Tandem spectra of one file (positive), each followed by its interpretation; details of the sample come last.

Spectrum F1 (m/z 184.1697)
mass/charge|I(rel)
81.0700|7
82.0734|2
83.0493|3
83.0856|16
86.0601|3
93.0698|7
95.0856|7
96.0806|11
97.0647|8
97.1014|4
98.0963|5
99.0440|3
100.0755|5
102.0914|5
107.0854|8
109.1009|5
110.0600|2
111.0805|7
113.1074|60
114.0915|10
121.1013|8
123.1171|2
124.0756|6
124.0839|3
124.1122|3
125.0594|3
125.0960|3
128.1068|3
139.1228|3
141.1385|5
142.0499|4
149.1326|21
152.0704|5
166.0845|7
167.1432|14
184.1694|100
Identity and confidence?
The ion is C11H22NO+. tR 503 s.
Structure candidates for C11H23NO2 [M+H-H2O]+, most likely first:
3-hydroxyundecanamide, CCCCCCCCC(O)CC(N)=O: 0.05
something else: 0.95
Fragment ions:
184.1694 precursor
167.1432 C11H19O+ (NH3 lost)
149.1326 C11H17+ (H2O + NH3 lost)
128.1068 C7H14NO+ (C4H8 lost)
125.0960 C8H13O+ (C3H9N lost)
124.1122 C8H14N+ (C3H8O lost)
123.1171 C9H15+ (C2H7NO lost)
121.1013 C9H13+ (C2H9NO lost)
114.0915 C6H12NO+ (C5H10 lost)
111.0805 C7H11O+ (C4H11N lost)
109.1009 C8H13+ (C3H9NO lost)
107.0854 C8H11+ (C3H11NO lost)
102.0914 C5H12NO+ (C6H10 lost)
100.0755 C5H10NO+ (C6H12 lost)
98.0963 C6H12N+ (C5H10O lost)
97.1014 C7H13+ (C4H9NO lost)
97.0647 C6H9O+ (C5H13N lost)
96.0806 C6H10N+ (C5H12O lost)
95.0856 C7H11+ (C4H11NO lost)
93.0698 C7H9+ (C4H13NO lost)
86.0601 C4H8NO+ (C7H14 lost)
83.0856 C6H11+ (C5H11NO lost)
83.0493 C5H7O+ (C6H15N lost)
81.0700 C6H9+ (C5H13NO lost)

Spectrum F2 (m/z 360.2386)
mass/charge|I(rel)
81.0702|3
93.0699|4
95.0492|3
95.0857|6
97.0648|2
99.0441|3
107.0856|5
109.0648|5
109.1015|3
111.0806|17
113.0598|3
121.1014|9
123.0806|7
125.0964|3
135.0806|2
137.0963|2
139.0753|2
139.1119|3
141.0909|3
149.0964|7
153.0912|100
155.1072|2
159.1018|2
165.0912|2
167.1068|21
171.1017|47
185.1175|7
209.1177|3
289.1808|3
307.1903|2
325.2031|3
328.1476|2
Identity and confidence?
Ion C18H34NO6+, likely [M+NH4]+ of C18H30O6; structure open. tR 511 s.
Fragment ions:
185.1175 C10H17O3+ (C8H17NO3 lost)
171.1017 C9H15O3+ (C9H19NO3 lost)
167.1068 C10H15O2+ (C8H19NO4 lost)
153.0912 C9H13O2+
149.0964 C10H13O+
123.0806 C8H11O+
121.1014 C9H13+
111.0806 C7H11O+
109.0648 C7H9O+
107.0856 C8H11+
95.0857 C7H11+
93.0699 C7H9+

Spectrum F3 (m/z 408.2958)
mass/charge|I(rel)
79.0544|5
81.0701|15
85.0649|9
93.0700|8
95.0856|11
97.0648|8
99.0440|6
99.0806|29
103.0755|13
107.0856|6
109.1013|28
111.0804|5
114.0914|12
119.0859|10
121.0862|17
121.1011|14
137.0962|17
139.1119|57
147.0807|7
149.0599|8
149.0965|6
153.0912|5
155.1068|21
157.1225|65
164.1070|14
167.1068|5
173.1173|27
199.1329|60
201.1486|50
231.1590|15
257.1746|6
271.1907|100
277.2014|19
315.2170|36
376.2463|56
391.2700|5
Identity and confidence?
Ion C20H42NO7+, likely [M+NH4]+ of C20H38O7; structure open. A better scan would help confirm this. tR 556 s.
Fragment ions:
391.2700 C20H39O7+ (NH3 lost)
315.2170 C17H31O5+ (C3H11NO2 lost)
277.2014 C14H29O5+ (C6H13NO2 lost)
231.1590 C12H23O4+ (C8H19NO3 lost)
201.1486 C11H21O3+
199.1329 C11H19O3+
173.1173 C9H17O3+
167.1068 C10H15O2+
164.1070 C10H14NO+
157.1225 C9H17O2+
155.1068 C9H15O2+
153.0912 C9H13O2+
149.0965 C10H13O+
149.0599 C9H9O2+
147.0807 C10H11O+
139.1119 C9H15O+
137.0962 C9H13O+
121.1011 C9H13+
121.0862 C5H13O3+
119.0859 C9H11+
111.0804 C7H11O+
109.1013 C8H13+
107.0856 C8H11+
103.0755 C5H11O2+
99.0806 C6H11O+
99.0440 C5H7O2+
97.0648 C6H9O+
95.0856 C7H11+
93.0700 C7H9+
85.0649 C5H9O+
81.0701 C6H9+
79.0544 C6H7+

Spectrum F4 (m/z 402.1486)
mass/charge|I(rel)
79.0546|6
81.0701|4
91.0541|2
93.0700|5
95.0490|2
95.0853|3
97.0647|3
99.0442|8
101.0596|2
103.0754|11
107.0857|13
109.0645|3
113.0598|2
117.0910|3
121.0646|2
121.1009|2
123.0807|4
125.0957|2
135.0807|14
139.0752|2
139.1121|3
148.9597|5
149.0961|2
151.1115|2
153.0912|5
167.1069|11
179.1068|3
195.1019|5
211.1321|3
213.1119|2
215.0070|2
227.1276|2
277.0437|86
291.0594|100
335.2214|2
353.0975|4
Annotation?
Ion formula probably C15H33BrNO6+. tR 499 s.
Fragment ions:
291.0594 C12H20BrO3+ (C3H13NO3 lost)
195.1019 C11H15O3+
167.1069 C10H15O2+
153.0912 C9H13O2+
148.9597 C4H6BrO+
135.0807 C9H11O+
107.0857 C8H11+
103.0754 C5H11O2+
99.0442 C5H7O2+
93.0700 C7H9+
79.0546 C6H7+

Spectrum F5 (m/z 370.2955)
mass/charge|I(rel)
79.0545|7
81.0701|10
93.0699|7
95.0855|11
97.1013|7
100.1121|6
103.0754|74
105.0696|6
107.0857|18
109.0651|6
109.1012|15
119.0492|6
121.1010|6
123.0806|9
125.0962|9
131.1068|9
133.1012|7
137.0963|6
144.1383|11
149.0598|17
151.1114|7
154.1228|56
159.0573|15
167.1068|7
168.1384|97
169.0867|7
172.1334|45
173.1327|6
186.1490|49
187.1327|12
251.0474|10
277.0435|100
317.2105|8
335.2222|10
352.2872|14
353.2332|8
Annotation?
Ion formula probably C21H40NO4+. tR 554 s.
Fragment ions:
187.1327 C10H19O3+ (C11H21NO lost)
186.1490 C10H20NO2+ (C11H20O2 lost)
173.1327 C13H17+ (C8H23NO4 lost)
172.1334 C9H18NO2+ (C12H22O2 lost)
169.0867 C9H13O3+
168.1384 C10H18NO+
167.1068 C10H15O2+
154.1228 C9H16NO+
151.1114 C10H15O+
149.0598 C9H9O2+
144.1383 C8H18NO+
137.0963 C9H13O+
133.1012 C10H13+
131.1068 C7H15O2+
125.0962 C8H13O+
123.0806 C8H11O+
121.1010 C9H13+
119.0492 C8H7O+
109.1012 C8H13+
109.0651 C7H9O+
107.0857 C8H11+
105.0696 C8H9+
103.0754 C5H11O2+
100.1121 C6H14N+
97.1013 C7H13+
95.0855 C7H11+
93.0699 C7H9+
81.0701 C6H9+
79.0545 C6H7+

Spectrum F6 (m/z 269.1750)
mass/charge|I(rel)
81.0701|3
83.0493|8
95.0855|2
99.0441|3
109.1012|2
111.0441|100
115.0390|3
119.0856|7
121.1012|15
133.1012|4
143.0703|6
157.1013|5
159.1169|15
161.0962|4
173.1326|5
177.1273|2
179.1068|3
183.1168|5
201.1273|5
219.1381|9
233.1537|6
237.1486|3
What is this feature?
Ion C15H25O4+, likely [M+H]+ of C15H24O4; structure open. tR 525 s.
Fragment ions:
233.1537 C15H21O2+ (2 H2O lost)
219.1381 C14H19O2+ (CH6O2 lost)
201.1273 C14H17O+ (CH8O3 lost)
183.1168 C14H15+ (CH10O4 lost)
173.1326 C13H17+ (C2H8O4 lost)
159.1169 C12H15+ (C3H10O4 lost)
157.1013 C12H13+ (C3H12O4 lost)
143.0703 C7H11O3+ (C8H14O lost)
133.1012 C10H13+ (C5H12O4 lost)
121.1012 C9H13+ (C6H12O4 lost)
119.0856 C9H11+ (C6H14O4 lost)
111.0441 C6H7O2+ (C9H18O2 lost)
83.0493 C5H7O+ (C10H18O3 lost)

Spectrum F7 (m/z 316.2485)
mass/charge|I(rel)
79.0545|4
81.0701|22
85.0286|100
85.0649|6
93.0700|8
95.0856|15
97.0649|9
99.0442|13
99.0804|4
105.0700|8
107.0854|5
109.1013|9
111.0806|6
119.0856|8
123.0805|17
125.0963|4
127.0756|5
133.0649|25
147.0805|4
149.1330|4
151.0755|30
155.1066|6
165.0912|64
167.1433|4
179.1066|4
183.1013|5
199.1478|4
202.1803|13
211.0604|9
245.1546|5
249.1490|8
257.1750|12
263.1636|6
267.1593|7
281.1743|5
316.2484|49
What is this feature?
Ion formula probably C17H34NO4+. tR 472 s.
Fragment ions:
316.2484 precursor
257.1750 C14H25O4+ (C3H9N lost)
202.1803 C11H24NO2+ (C6H10O2 lost)
199.1478 C15H19+ (C2H15NO4 lost)
167.1433 C11H19O+ (C6H15NO3 lost)
165.0912 C10H13O2+ (C7H21NO2 lost)
155.1066 C9H15O2+ (C8H19NO2 lost)
151.0755 C9H11O2+ (C8H23NO2 lost)
149.1330 C11H17+ (C6H17NO4 lost)
147.0805 C10H11O+ (C7H23NO3 lost)
133.0649 C9H9O+ (C8H25NO3 lost)
127.0756 C7H11O2+ (C10H23NO2 lost)
125.0963 C8H13O+ (C9H21NO3 lost)
123.0805 C8H11O+ (C9H23NO3 lost)
119.0856 C9H11+ (C8H23NO4 lost)
111.0806 C7H11O+
109.1013 C8H13+
107.0854 C8H11+
105.0700 C8H9+
99.0804 C6H11O+
99.0442 C5H7O2+
97.0649 C6H9O+
95.0856 C7H11+
93.0700 C7H9+
85.0649 C5H9O+
85.0286 C4H5O2+
81.0701 C6H9+
79.0545 C6H7+

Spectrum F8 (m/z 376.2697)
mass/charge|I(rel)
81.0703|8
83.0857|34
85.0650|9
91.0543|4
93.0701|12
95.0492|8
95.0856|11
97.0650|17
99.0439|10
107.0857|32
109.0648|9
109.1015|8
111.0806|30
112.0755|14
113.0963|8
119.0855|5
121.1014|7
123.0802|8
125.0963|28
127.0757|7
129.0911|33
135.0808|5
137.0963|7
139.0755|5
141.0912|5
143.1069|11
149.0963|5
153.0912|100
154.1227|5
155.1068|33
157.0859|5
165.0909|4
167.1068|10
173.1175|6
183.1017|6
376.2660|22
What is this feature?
Ion C19H38NO6+, likely [M+NH4]+ of C19H34O6; structure open. tR 532 s.
Fragment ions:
376.2660 precursor
183.1017 C10H15O3+ (C9H23NO3 lost)
173.1175 C9H17O3+
167.1068 C10H15O2+
165.0909 C10H13O2+
157.0859 C8H13O3+
155.1068 C9H15O2+
154.1227 C9H16NO+
153.0912 C9H13O2+
149.0963 C10H13O+
143.1069 C8H15O2+
141.0912 C8H13O2+
139.0755 C8H11O2+
137.0963 C9H13O+
135.0808 C9H11O+
129.0911 C7H13O2+
127.0757 C7H11O2+
125.0963 C8H13O+
123.0802 C8H11O+
121.1014 C9H13+
119.0855 C9H11+
113.0963 C7H13O+
111.0806 C7H11O+
109.1015 C8H13+
109.0648 C7H9O+
107.0857 C8H11+
99.0439 C5H7O2+
97.0650 C6H9O+
95.0856 C7H11+
95.0492 C6H7O+
93.0701 C7H9+
91.0543 C7H7+
85.0650 C5H9O+
83.0857 C6H11+
81.0703 C6H9+

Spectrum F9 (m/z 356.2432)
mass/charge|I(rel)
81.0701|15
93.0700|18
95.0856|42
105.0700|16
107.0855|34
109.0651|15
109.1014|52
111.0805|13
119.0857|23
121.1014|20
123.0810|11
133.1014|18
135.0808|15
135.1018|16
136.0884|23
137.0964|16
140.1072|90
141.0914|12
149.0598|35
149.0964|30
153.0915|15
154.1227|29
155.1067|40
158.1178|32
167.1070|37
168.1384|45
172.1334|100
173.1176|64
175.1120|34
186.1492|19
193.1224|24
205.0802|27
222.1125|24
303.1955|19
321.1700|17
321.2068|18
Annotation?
Ion formula probably C19H34NO5+. tR 477 s.
Fragment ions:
321.2068 C19H29O4+ (H2O + NH3 lost)
303.1955 C19H27O3+ (2 H2O + NH3 lost)
193.1224 C12H17O2+ (C7H17NO3 lost)
186.1492 C10H20NO2+ (C9H14O3 lost)
175.1120 C12H15O+ (C7H19NO4 lost)
173.1176 C9H17O3+ (C10H17NO2 lost)
172.1334 C9H18NO2+ (C10H16O3 lost)
168.1384 C10H18NO+ (C9H16O4 lost)
167.1070 C10H15O2+ (C9H19NO3 lost)
158.1178 C8H16NO2+ (C11H18O3 lost)
155.1067 C9H15O2+
154.1227 C9H16NO+
153.0915 C9H13O2+
149.0964 C10H13O+
149.0598 C9H9O2+
141.0914 C8H13O2+
140.1072 C8H14NO+
137.0964 C9H13O+
136.0884 C9H12O+•
135.1018 C6H15O3+
135.0808 C9H11O+
133.1014 C10H13+
123.0810 C8H11O+
121.1014 C9H13+
119.0857 C9H11+
111.0805 C7H11O+
109.1014 C8H13+
109.0651 C7H9O+
107.0855 C8H11+
105.0700 C8H9+
95.0856 C7H11+
93.0700 C7H9+
81.0701 C6H9+

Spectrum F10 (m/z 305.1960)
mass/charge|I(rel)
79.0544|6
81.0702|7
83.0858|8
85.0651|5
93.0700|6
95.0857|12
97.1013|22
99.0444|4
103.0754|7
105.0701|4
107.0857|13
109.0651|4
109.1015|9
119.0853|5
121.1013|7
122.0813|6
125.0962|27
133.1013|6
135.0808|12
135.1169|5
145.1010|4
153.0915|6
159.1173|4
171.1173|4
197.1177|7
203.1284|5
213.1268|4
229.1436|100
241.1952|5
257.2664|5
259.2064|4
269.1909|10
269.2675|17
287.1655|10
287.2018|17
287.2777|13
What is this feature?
[M+H]+ of C15H28O6; a weak lead is bis(2-methoxyethyl) nonanedioate, COCCOC(=O)CCCCCCCC(=O)OCCOC or something close to it. tR 547 s.
Structure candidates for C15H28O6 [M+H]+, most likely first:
bis(2-methoxyethyl) nonanedioate, COCCOC(=O)CCCCCCCC(=O)OCCOC: 0.27
COCCOCCOC(=O)CCCCCCCCC(=O)O (in silico): 0.04
something else: 0.69
Fragment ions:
229.1436 C12H21O4+ (C3H8O2 lost)
203.1284 C10H19O4+ (C5H10O2 lost)
171.1173 C13H15+ (C2H14O6 lost)
153.0915 C9H13O2+ (C6H16O4 lost)
145.1010 C11H13+ (C4H16O6 lost)
135.1169 C10H15+ (C5H14O6 lost)
135.0808 C9H11O+ (C6H18O5 lost)
133.1013 C10H13+ (C5H16O6 lost)
125.0962 C8H13O+ (C7H16O5 lost)
121.1013 C9H13+ (C6H16O6 lost)
119.0853 C9H11+ (C6H18O6 lost)
109.1015 C8H13+ (C7H16O6 lost)
107.0857 C8H11+ (C7H18O6 lost)
103.0754 C5H11O2+
99.0444 C5H7O2+
97.1013 C7H13+
95.0857 C7H11+
93.0700 C7H9+
85.0651 C5H9O+
83.0858 C6H11+
81.0702 C6H9+
79.0544 C6H7+

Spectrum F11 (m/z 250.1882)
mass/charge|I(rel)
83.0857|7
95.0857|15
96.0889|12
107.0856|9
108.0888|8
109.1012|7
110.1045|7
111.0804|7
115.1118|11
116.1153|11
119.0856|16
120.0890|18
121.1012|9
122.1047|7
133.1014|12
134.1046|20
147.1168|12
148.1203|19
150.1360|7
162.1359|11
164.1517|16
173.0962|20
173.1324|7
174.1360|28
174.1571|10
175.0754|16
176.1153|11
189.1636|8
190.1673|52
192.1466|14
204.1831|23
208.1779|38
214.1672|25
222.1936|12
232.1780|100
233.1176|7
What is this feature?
The ion is C16H25O2+. What was isolated is the M+1 isotope of that ion. tR 496 s.

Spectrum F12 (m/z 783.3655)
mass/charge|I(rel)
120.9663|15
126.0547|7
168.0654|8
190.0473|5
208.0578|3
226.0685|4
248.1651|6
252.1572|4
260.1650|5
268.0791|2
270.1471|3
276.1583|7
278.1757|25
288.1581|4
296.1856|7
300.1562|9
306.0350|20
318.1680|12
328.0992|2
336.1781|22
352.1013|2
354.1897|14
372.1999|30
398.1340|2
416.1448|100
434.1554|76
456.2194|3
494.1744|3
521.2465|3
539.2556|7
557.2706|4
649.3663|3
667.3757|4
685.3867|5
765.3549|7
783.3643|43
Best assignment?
By mass alone: 168.0654 C8H10NO3+, 126.0547 C6H8NO2+. No formula scored well. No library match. tR 521 s.

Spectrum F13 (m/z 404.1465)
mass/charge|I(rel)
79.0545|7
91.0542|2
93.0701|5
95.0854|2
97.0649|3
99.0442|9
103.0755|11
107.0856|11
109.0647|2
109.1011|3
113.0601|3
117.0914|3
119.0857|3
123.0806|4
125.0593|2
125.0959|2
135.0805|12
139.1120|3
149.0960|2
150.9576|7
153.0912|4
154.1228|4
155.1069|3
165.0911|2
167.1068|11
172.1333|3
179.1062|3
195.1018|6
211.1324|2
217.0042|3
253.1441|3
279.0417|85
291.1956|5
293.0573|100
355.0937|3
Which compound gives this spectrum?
Ion formula probably C15H33BrNO6+. What was isolated is the M+2 isotope of that ion. tR 498 s.

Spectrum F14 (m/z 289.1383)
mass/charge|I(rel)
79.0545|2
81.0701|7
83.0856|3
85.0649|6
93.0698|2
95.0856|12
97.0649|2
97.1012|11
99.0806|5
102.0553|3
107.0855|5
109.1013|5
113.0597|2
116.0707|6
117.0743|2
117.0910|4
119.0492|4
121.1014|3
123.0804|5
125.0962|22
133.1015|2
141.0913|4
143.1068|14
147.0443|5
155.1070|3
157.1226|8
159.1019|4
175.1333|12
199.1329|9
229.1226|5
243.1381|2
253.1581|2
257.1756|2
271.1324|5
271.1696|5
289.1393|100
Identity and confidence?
By mass alone: 159.1019 C8H15O3+, 157.1226 C9H17O2+, 155.1070 C9H15O2+, 143.1068 C8H15O2+, 141.0913 C8H13O2+, 133.1015 C10H13+, 125.0962 C8H13O+, 123.0804 C8H11O+, 121.1014 C9H13+, 117.0910 C6H13O2+, 116.0707 C5H10NO2+, 113.0597 C6H9O2+, 109.1013 C8H13+, 107.0855 C8H11+, 102.0553 C4H8NO2+, 99.0806 C6H11O+, 97.1012 C7H13+, 97.0649 C6H9O+, 95.0856 C7H11+, 93.0698 C7H9+, 85.0649 C5H9O+, 83.0856 C6H11+, 81.0701 C6H9+, 79.0545 C6H7+. No formula scored well. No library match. tR 524 s.

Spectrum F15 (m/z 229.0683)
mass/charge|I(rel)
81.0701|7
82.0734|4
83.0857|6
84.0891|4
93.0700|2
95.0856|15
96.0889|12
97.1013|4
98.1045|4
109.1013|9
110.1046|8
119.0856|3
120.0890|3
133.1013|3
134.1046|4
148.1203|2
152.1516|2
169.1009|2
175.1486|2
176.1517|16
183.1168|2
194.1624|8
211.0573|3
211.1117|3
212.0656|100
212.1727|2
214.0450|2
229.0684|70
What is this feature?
Ion formula probably C14H13OS+. tR 491 s.
Fragment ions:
229.0684 precursor
212.0656 C14H12S+•
81.0701 C6H9+ (C8H4OS lost)

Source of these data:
Source given for the study: environmental samples
Acquired on: Q Exactive
Study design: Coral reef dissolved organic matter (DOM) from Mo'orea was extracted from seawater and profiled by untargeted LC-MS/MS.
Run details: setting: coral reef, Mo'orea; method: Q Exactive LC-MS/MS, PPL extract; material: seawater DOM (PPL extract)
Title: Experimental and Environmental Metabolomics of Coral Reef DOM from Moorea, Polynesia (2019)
